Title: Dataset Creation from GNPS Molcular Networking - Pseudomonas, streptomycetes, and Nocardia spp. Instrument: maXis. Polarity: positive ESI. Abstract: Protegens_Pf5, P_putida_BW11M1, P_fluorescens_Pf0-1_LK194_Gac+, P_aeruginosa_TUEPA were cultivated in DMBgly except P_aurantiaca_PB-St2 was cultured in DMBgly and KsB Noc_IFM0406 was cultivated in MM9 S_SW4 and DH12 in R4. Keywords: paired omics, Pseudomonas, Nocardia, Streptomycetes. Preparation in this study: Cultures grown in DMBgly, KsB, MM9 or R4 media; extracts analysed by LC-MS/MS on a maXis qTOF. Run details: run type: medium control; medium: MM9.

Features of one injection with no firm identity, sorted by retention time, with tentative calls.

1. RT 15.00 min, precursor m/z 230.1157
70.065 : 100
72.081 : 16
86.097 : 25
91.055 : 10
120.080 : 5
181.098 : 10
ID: Best ion formula, uncertain: C9H16N3O4+. Class: Carboxylic acids and derivatives.
Assigned peaks: 70.065 C4H8N+; 72.081 C4H10N+; 86.097 C5H12N+; 91.055 C7H7+; 120.080 C8H10N+
Candidates for C9H15N3O4 [M+H]+, with the chance of each: prolylasparagine, NC(=O)CC(NC(=O)C1CCCN1)C(=O)O (7%); Pro-Gly-Gly, O=C(O)CNC(=O)CNC(=O)C1CCCN1 (4%); not listed (89%)

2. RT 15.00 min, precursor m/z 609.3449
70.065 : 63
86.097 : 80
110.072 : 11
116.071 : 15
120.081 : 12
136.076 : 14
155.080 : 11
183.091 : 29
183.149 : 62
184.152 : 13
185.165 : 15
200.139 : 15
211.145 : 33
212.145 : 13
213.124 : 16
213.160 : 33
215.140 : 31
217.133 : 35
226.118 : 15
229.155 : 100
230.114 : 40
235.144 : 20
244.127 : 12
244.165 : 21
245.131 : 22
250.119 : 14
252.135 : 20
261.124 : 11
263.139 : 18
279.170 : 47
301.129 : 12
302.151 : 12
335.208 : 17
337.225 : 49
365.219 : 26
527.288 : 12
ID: By mass alone: 136.076 C8H10NO+, 120.081 C8H10N+, 116.071 C5H10NO2+, 86.097 C5H12N+, 70.065 C4H8N+. Possible markers: 86.097 (leucine or isoleucine immonium), 70.065 (proline immonium). No confident formula. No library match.

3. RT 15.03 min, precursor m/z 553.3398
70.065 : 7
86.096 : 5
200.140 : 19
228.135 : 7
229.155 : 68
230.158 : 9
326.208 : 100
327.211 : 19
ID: Tentatively CCC(C)C(NC(=O)C(N)CC(N)=O)C(=O)N1CCCC1C(=O)N1CCCC1C(=O)NC(CC(C)C)C(=O)O or a related isomer (C26H44N6O7, [M+H]+). Class: Polypeptides.
Assigned peaks: 70.065 C4H8N+; 86.096 C5H12N+; 200.140 C9H18N3O2+; 228.135 C10H18N3O3+; 229.155 C11H21N2O3+; 326.208 C16H28N3O4+
Candidates for C26H44N6O7 [M+H]+, with the chance of each: CCC(C)C(NC(=O)C(N)CC(N)=O)C(=O)N1CCCC1C(=O)N1CCCC1C(=O)NC(CC(C)C)C(=O)O (30%); CCC(C)C(NC(=O)C1CCCN1C(=O)C1CCCN1C(=O)C(NC(=O)C(N)CC(N)=O)C(C)CC)C(=O)O (in silico) (10%); not listed (60%)

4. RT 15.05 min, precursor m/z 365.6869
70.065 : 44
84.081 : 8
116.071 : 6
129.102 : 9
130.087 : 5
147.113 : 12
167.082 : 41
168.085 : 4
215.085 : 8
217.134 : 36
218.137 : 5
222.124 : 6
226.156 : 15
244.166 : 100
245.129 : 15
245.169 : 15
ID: By mass alone: 147.113 C6H15N2O2+, 129.102 C6H13N2O+, 116.071 C5H10NO2+, 84.081 C5H10N+, 70.065 C4H8N+. Possible markers: 70.065 (proline immonium). No confident formula. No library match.

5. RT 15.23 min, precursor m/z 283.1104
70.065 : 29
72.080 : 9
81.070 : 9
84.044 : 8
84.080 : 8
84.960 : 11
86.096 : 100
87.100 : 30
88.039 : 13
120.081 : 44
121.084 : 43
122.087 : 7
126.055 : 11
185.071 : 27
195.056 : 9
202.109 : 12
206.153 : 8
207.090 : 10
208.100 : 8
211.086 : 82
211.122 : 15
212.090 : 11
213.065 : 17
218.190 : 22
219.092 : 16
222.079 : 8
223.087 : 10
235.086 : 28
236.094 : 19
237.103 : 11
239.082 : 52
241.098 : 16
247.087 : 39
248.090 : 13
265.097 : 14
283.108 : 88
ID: Composition C16H15N2O3+; not identified further.
Assigned peaks: 70.065 C4H8N+; 81.070 C6H9+; 84.044 C4H6NO+; 88.039 C3H6NO2+; 120.081 C8H10N+; 126.055 C6H8NO2+; 185.071 C11H9N2O+; 195.056 C12H7N2O+; 211.086 C13H11N2O+; 211.122 C14H15N2+; 219.092 C15H11N2+; 223.087 C14H11N2O+; 235.086 C15H11N2O+; 237.103 C15H13N2O+; 239.082 C14H11N2O2+; 241.098 C14H13N2O2+; 247.087 C16H11N2O+; 265.097 C16H13N2O2+; 283.108 C16H15N2O3+ precursor

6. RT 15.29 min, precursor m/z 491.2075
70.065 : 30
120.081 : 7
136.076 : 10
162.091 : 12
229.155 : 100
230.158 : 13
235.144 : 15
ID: By mass alone: 136.076 C8H10NO+, 120.081 C8H10N+, 70.065 C4H8N+. Possible markers: 70.065 (proline immonium). Tentative formulas, best first: C25H35N2O4S2+, score 0.39. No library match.

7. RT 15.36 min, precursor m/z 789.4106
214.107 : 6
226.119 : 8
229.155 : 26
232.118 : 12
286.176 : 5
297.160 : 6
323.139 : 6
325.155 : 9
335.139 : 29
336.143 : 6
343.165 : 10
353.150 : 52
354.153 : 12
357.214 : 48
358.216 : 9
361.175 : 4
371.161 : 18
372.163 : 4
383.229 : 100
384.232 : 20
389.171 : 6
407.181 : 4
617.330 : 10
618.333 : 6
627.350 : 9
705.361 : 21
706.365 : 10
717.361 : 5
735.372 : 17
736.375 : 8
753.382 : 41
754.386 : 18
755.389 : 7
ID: Ion C38H57N6O12+, likely [M+H]+ of C38H56N6O12; structure open.
Assigned peaks: 214.107 C10H16NO4+; 226.119 C10H16N3O3+; 229.155 C11H21N2O3+; 232.118 C10H18NO5+; 286.176 C13H24N3O4+; 297.160 C18H21N2O2+; 323.139 C19H19N2O3+; 325.155 C19H21N2O3+; 335.139 C20H19N2O3+; 343.165 C19H23N2O4+; 361.175 C19H25N2O5+; 735.372 C38H51N6O9+; 753.382 C38H53N6O10+

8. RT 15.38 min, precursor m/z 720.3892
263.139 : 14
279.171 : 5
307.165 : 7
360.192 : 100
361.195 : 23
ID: No confident formula. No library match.
